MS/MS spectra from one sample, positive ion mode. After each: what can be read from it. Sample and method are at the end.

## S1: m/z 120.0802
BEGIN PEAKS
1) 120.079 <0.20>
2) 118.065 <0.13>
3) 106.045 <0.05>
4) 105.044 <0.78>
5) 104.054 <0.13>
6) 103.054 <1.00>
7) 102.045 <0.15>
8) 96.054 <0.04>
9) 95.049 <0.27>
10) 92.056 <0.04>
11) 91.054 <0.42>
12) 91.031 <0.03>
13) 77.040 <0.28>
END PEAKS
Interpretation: Ion formula probably C8H10N+. May be an in-source fragment. It comes off at 28 s.

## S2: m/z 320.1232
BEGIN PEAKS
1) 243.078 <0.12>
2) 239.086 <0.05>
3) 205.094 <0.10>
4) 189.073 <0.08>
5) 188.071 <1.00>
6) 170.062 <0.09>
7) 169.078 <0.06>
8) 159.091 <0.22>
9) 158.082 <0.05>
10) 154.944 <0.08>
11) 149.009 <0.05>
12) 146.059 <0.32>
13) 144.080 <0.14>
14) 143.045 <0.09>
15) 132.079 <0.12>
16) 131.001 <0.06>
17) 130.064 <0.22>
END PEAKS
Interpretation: Tentatively aspartyltryptophan, NC(CC(=O)O)C(=O)NC(Cc1c[nH]c2ccccc12)C(=O)O or a related isomer (C15H17N3O5, [M+H]+). Confidence 0.62. It comes off at 103 s.
Annotated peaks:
130.064: C9H8N+
143.045: C5H7N2O3+
144.080: C10H10N+
146.059: C9H8NO+
158.082: C7H12NO3+
159.091: C10H11N2+
188.071: C11H10NO2+
Ranked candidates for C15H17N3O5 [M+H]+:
62% aspartyltryptophan, NC(CC(=O)O)C(=O)NC(Cc1c[nH]c2ccccc12)C(=O)O
4% NC(CC(=O)NC(Cc1c[nH]c2ccccc12)C(=O)O)C(=O)O
34% not listed

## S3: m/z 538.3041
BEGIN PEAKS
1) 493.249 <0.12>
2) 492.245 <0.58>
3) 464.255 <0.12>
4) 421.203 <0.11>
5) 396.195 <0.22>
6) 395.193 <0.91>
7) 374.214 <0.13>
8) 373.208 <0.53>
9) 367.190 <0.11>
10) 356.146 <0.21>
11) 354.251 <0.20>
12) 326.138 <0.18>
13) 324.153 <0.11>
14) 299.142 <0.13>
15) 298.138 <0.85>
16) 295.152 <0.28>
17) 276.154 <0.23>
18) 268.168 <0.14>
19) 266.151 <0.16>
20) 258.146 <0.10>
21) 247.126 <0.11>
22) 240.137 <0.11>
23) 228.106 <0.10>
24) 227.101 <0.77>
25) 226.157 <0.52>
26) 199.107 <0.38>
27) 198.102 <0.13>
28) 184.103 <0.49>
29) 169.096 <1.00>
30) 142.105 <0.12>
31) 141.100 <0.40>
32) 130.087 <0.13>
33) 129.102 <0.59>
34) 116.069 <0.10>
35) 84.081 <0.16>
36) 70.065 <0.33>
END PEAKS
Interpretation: Small ions: 130.087 C6H12NO2+, 84.081 C5H10N+, 70.065 C4H8N+. It comes off at 210 s.

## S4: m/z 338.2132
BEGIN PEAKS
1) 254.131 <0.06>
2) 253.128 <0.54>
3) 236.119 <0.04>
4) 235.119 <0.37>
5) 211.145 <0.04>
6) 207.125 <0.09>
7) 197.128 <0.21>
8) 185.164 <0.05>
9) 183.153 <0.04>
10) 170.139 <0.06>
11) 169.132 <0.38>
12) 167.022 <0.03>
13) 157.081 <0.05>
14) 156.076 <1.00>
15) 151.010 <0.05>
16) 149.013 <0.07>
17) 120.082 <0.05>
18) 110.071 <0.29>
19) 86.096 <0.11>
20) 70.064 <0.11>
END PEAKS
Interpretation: Small ions: 86.096 C5H12N+, 70.064 C4H8N+. It comes off at 218 s.

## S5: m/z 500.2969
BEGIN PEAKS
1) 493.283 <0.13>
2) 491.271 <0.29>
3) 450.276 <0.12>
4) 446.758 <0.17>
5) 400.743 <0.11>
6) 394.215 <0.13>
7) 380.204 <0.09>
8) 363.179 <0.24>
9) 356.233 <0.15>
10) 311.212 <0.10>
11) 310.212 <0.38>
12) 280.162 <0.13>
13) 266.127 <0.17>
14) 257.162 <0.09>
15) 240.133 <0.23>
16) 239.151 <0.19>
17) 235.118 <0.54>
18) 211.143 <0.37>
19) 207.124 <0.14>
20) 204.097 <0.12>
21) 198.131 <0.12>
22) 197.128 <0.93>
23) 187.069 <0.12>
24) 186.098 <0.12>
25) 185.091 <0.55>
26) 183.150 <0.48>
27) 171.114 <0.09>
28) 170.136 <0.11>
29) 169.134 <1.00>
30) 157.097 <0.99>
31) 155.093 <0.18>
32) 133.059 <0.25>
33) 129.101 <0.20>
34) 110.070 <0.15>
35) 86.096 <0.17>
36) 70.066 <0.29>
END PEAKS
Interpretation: Small ions: 169.134 C9H17N2O+, 86.096 C5H12N+, 70.066 C4H8N+. Ranked ion formulas (unconfirmed): C24H42N3O8+, score 0.11. It comes off at 219 s.

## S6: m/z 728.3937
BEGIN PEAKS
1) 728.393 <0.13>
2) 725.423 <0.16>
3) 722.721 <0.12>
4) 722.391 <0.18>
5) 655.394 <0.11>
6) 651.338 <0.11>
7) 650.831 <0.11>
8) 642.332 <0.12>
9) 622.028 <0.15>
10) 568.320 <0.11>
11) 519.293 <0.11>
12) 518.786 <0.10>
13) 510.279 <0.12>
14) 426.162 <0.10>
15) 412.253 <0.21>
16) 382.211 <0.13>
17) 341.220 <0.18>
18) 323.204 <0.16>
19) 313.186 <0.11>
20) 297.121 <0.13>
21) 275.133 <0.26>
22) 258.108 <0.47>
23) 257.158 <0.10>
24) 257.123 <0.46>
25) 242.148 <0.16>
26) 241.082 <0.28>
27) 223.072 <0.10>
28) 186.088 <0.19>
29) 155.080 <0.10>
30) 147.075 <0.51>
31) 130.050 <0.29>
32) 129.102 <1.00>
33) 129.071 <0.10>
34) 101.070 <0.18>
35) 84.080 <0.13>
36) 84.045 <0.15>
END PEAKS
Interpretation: Small ions: 147.075 C5H11N2O3+, 130.050 C5H8NO3+, 129.102 C6H13N2O+, 101.070 C4H9N2O+, 84.080 C5H10N+, 84.045 C4H6NO+. It comes off at 222 s.

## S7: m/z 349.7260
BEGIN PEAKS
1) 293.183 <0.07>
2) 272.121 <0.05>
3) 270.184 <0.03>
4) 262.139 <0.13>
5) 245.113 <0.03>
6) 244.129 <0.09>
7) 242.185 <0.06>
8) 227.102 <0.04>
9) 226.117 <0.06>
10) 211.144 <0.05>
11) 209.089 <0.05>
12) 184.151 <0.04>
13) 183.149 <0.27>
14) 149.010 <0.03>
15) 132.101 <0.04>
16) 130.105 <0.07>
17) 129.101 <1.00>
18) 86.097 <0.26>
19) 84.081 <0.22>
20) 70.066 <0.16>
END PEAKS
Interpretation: Small ions: 86.097 C5H12N+, 84.081 C5H10N+, 70.066 C4H8N+. It comes off at 224 s.

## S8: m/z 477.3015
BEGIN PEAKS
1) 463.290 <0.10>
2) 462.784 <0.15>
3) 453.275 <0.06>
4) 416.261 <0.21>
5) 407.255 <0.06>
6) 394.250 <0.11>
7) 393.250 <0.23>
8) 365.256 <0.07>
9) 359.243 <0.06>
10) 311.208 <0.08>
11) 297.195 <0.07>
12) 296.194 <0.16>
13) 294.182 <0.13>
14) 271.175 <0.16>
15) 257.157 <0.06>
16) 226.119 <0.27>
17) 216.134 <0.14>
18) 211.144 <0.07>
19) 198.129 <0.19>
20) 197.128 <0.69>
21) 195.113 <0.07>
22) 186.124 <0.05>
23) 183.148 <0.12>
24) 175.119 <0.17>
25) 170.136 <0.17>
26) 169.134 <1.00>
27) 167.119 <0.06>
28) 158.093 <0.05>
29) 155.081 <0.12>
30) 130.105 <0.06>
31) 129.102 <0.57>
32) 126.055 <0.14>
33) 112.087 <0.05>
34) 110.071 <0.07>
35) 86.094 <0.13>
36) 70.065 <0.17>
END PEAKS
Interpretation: Small ions: 167.119 C9H15N2O+, 70.065 C4H8N+. It comes off at 226 s.

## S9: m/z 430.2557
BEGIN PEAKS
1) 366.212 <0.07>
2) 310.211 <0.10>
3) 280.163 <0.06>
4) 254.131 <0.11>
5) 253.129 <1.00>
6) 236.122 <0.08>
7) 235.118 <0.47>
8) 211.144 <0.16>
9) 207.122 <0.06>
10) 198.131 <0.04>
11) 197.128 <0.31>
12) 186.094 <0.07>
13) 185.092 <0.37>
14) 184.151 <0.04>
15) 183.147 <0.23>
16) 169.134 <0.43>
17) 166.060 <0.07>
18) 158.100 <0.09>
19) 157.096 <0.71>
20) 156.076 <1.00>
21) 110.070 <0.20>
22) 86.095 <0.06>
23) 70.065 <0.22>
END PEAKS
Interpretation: Small ions: 169.134 C9H17N2O+, 156.076 C6H10N3O2+, 86.095 C5H12N+, 70.065 C4H8N+. Ranked ion formulas (unconfirmed): C20H36N3O7+, score 0.09. It comes off at 229 s.

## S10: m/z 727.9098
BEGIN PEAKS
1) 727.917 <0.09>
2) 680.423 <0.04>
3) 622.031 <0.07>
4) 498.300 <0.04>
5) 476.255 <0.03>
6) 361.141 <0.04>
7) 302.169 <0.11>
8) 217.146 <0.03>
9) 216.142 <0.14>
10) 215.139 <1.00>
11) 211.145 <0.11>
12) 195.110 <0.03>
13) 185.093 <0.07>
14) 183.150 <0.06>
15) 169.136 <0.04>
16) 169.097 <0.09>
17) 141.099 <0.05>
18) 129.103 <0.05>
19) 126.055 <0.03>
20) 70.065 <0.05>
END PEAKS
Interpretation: Small ions: 129.103 C6H13N2O+, 70.065 C4H8N+. It comes off at 242 s.

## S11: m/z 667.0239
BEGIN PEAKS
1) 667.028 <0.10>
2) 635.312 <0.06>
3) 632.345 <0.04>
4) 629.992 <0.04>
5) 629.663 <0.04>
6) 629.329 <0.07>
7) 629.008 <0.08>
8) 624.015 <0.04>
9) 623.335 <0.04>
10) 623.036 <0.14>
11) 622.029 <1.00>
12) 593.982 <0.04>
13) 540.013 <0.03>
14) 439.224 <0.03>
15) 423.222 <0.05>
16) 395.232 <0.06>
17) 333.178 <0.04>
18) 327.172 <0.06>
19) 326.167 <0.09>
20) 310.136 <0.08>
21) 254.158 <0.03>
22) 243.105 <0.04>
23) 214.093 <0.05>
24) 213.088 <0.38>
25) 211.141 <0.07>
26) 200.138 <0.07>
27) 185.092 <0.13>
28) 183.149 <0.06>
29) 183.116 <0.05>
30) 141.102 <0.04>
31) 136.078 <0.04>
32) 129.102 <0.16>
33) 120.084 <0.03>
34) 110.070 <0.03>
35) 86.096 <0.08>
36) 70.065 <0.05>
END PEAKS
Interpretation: Neutral losses: CO2 to 623.036. Small ions: 86.096 C5H12N+, 70.065 C4H8N+. It comes off at 243 s.

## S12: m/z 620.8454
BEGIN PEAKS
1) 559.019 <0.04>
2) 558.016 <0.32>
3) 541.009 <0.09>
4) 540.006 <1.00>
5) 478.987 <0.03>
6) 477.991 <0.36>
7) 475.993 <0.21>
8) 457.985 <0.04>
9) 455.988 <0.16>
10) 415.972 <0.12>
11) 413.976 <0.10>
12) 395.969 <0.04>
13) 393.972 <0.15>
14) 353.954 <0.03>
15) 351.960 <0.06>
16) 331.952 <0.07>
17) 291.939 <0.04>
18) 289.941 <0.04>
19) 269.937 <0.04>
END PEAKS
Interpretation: Likely inorganic or metal-containing ion. Confidence 0.80. It comes off at 255 s.

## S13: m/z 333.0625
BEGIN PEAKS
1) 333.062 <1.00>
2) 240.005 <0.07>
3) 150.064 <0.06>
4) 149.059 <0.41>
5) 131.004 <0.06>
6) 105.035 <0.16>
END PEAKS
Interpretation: Likely Sulfadimethoxine, COc1cc(NS(=O)(=O)c2ccc(N)cc2)nc(OC)n1 (C12H14N4O4S, [M+Na]+). Another ion of the same compound would help confirm this. Confidence 0.74. It comes off at 262 s.
Annotated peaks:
149.059: C9H9O2+
333.062: C12H14N4NaO4S+ precursor

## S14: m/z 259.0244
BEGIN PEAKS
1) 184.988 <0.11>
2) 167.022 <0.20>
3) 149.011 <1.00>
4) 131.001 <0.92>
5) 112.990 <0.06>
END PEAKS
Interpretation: Likely metal adduct ion. Confidence 0.82. It comes off at 265 s.

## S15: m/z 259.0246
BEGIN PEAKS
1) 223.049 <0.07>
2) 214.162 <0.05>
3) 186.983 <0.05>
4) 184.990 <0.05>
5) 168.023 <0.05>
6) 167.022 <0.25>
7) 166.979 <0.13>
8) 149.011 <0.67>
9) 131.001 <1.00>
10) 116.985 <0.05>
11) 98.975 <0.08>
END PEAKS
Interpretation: Likely metal adduct ion. Confidence 0.82. It comes off at 308 s.

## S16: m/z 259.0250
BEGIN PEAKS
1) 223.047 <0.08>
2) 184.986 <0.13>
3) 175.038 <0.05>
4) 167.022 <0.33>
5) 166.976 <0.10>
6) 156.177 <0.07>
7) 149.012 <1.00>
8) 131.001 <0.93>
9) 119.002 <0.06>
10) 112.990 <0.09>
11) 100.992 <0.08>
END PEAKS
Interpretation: Likely metal adduct ion. Confidence 0.82. It comes off at 331 s.

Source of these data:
Source given for the study: food metagenome
Mass spectrometer: maXis
Preparation in this study: Food samples extracted and analysed by untargeted LC-MS/MS on a Bruker maXis qTOF; injection volume and dilution vary between runs.
This injection: material: Pork_roast_shoulder_raw
Data set: Qemistree Food data set with inputs
Accession: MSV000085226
